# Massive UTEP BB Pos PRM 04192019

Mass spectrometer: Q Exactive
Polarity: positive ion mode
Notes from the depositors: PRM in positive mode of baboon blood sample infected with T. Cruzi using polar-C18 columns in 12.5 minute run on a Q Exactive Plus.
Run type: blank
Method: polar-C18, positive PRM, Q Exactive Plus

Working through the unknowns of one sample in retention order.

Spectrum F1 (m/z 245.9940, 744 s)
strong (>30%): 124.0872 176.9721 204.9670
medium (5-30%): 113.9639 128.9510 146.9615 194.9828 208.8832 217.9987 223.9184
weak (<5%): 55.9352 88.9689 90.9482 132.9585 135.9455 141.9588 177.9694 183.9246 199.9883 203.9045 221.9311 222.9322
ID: Reads as inorganic or metal-containing ion.

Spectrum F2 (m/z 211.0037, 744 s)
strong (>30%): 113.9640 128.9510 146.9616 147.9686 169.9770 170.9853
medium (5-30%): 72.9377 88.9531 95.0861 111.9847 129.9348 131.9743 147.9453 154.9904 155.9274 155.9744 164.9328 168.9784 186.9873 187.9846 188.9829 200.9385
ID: Reads as inorganic or metal-containing ion.

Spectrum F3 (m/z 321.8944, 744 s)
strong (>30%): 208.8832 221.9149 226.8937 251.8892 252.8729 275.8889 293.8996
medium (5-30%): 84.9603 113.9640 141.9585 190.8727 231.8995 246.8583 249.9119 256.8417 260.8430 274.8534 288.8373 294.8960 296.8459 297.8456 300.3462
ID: Reads as inorganic or metal-containing ion.
